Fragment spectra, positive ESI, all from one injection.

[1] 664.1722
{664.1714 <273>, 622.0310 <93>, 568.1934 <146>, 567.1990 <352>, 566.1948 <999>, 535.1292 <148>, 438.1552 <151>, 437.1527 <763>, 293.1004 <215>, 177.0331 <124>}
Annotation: Neutral losses: H3PO4 to 566.1948, C5H7NO3 to 535.1292. Elutes at 0.7 min.

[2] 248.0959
{153.0541 <52> = C8H9O3+ (C2H9NOS lost), 135.0453 <258> = C8H7O2+, 125.0602 <69> = C7H9O2+, 111.0455 <178> = C6H7O2+, 108.0530 <76>, 107.0494 <999> = C7H7O+, 97.0113 <82> = C5H5S+, 83.0506 <187> = C5H7O+, 79.0555 <357> = C6H7+}
Annotation: Tentative composition C10H18NO4S+. Elutes at 0.8 min.

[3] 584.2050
{454.1440 <360>, 437.1534 <118>, 379.1105 <196>, 326.1039 <217>, 325.0994 <999>, 254.0668 <124>, 231.0438 <542>, 177.0330 <429>, 149.0756 <226> = C5H13N2OS+, 147.0583 <383> = C5H11N2OS+}
Annotation: Tentative composition C21H38N5O10S2+. Elutes at 1.7 min.

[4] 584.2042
{454.1408 <268> = C18H24N5O7S+, 437.1546 <145>, 379.1094 <121>, 326.1007 <112>, 325.1005 <999>, 288.0680 <94>, 231.0442 <389>, 177.0346 <307>, 149.0751 <106> = C5H13N2OS+, 147.0594 <249> = C5H11N2OS+}
Annotation: Tentative composition C21H38N5O10S2+. Elutes at 1.7 min.

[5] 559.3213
{559.3213 <999> = precursor, 541.3117 <56> = C23H41N8O7+ (H2O lost), 472.2884 <47> = C20H38N7O6+ (C3H5NO2 lost), 426.2835 <56>, 358.2062 <36> = C10H28N7O7+, 341.1934 <140>, 324.1617 <62>, 211.1203 <247> = C9H15N4O2+, 185.0925 <96> = C8H13N2O3+, 112.0887 <35>}
Annotation: Ion C23H43N8O8+, likely [M+H]+ of C23H42N8O8; structure open. Elutes at 2.3 min.

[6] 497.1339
{275.0706 <373>, 247.0755 <254>, 229.0652 <151>, 189.0326 <161> = C6H9N2O3S+, 179.0492 <168>, 172.0610 <382> = C7H10NO4+, 162.0228 <201> = C5H8NO3S+, 148.0396 <994> = C8H6NO2+, 131.0542 <146>, 130.0508 <999> = C5H8NO3+}
Annotation: Ion C20H25N4O9S+, likely [M+H]+ of C20H24N4O9S; structure open. Likely class: Carboxylic acids and derivatives. Elutes at 3.0 min.
Structure candidates for C20H24N4O9S [M+H]+, most likely first: CC(=O)NC(CCC(=O)NC(CSC(=O)c1ccccc1NC=O)C(=O)NCC(=O)O)C(=O)O (in silico): 0.10; something else: 0.90

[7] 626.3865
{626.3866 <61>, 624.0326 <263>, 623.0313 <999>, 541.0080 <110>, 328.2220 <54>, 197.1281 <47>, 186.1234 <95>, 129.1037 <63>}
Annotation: Ion C29H52N7O8+, likely [M+H]+ of C29H51N7O8; structure open. Much of the strong signal is not assigned to this ion. Elutes at 3.1 min.

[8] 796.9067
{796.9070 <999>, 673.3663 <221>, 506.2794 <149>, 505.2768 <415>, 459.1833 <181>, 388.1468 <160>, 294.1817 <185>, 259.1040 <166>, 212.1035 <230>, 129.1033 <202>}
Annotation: Small ions: 129.1033 C6H13N2O+. Elutes at 3.2 min.

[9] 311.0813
{311.0801 <152> = precursor, 245.1034 <79> = C12H13N4O2+ (H2O2S lost), 218.0201 <73>, 157.0797 <71>, 156.0774 <999> = C6H10N3O2+ from *Nc1cc(OC)nc(OC)n1, 156.0127 <319> = C6H6NO2S+ from *S(=O)(=O)c1ccc(N)cc1, 155.0702 <120> = C8H11O3+, 154.0615 <129> = C6H8N3O2+ from *Nc1cc(OC)nc(OC)n1, 141.0527 <93>, 108.0446 <296> = C6H6NO+}
Annotation: [M+H]+ of C12H14N4O4S, probably Sulfadimethoxine, COc1cc(NS(=O)(=O)c2ccc(N)cc2)nc(OC)n1. Likely class: Benzene and substituted derivatives. Elutes at 3.9 min.
Structure candidates for C12H14N4O4S [M+H]+, most likely first: Sulfadimethoxine, COc1cc(NS(=O)(=O)c2ccc(N)cc2)nc(OC)n1: 0.78; sulphamoprine, COc1cc(OC)nc(NS(=O)(=O)c2ccc(N)cc2)n1: 0.09; Sulfadoxine, COc1ncnc(NS(=O)(=O)c2ccc(N)cc2)c1OC: 0.05; something else: 0.08

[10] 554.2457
{554.2463 <999> = precursor, 537.2374 <69>, 536.2350 <170> = C28H34N5O4S+ (H2O lost), 518.2247 <92> = C28H32N5O3S+ (2 H2O lost), 133.0863 <37>}
Annotation: Tentative composition C28H36N5O5S+. Elutes at 4.0 min.
Structure candidates for C28H35N5O5S [M+H]+, most likely first: CC(C)(O)Cn1c(CO)nc2c(Nc3ccccc3)nc3cc(CCC(=O)N4CCS(O)(O)CC4)ccc3c21: 0.33; something else: 0.67

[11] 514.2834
{478.2623 <276> = C26H40NO5S+ (2 H2O lost), 460.2517 <330> = C26H38NO4S+ (3 H2O lost), 354.2520 <135>, 353.2477 <431> = C24H33O2+, 336.2410 <245>, 335.2375 <999> = C24H31O+, 317.2270 <284> = C24H29+, 253.1606 <145> = C18H21O+, 227.1432 <258> = C16H19O+, 126.0230 <271> = C2H8NO3S+}
Annotation: [M+H]+ of C26H43NO7S, probably 7-oxo-taurodeoxycholate, CC(CCC(=O)NCCS(=O)(=O)O)C1CCC2C3C(=O)CC4CC(O)CCC4(C)C3CC(O)C12C. Likely class: Steroids and steroid derivatives. Elutes at 4.1 min.
Structure candidates for C26H43NO7S [M+H]+, most likely first: 7-oxo-taurodeoxycholate, CC(CCC(=O)NCCS(=O)(=O)O)C1CCC2C3C(=O)CC4CC(O)CCC4(C)C3CC(O)C12C: 0.70; something else: 0.30

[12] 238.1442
{238.1456 <86> = precursor, 179.1286 <85>, 178.1233 <999> = C11H16NO+ (C2H4O2 lost), 149.0836 <58>, 148.0764 <231> = C9H10NO+ (C4H10O2 lost), 137.0966 <98> = C9H13O+, 136.1123 <282> = C9H14N+, 119.0859 <87> = C9H11+, 109.0657 <83> = C7H9O+, 108.0811 <61> = C7H10N+}
Annotation: Ion C13H20NO3+, likely [M+H]+ of C13H19NO3; structure open. Elutes at 4.9 min.

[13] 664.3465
{622.0298 <46>, 362.2776 <267>, 361.2750 <999> = C23H37O3+, 286.9868 <62>, 268.0592 <58> = C8H15NO7P+, 220.0370 <132> = C7H11NO5P+, 188.0920 <130> = C8H14NO4+}
Annotation: Ion C31H55NO12P+, likely [M+H]+ of C31H54NO12P; structure open. Elutes at 6.1 min.
Structure candidates for C31H54NO12P [M+H]+, most likely first: CCCCCC=CCC=CCC=CCC=CCCCC(=O)OC(CO)COP(=O)(O)OCCNCC1(O)OCC(O)C(O)C1O (in silico): 0.15; CCCCCC=CCC=CCC=CCC=CCCCC(=O)OCC(O)COP(=O)(O)OCCNCC1(O)OCC(O)C(O)C1O (in silico): 0.06; something else: 0.79

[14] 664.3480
{622.0293 <97>, 615.9343 <149>, 592.9272 <231>, 574.9071 <109>, 556.8973 <122>, 362.2795 <332>, 361.2734 <999> = C23H37O3+, 220.0353 <233>, 203.1797 <128> = C15H23+, 188.0901 <141>}
Annotation: Tentative composition C31H55NO12P+. A better scan would help confirm this. Elutes at 6.1 min.

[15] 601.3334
{342.3087 <227>, 341.3056 <999> = C21H41O3+, 155.0119 <125> = C3H8O5P+}
Annotation: Likely the lipid LPI 18:0 (C27H53O12P, [M+H]+). Elutes at 7.0 min.

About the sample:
Organism: Mus musculus
Mass spectrometer: impact
Study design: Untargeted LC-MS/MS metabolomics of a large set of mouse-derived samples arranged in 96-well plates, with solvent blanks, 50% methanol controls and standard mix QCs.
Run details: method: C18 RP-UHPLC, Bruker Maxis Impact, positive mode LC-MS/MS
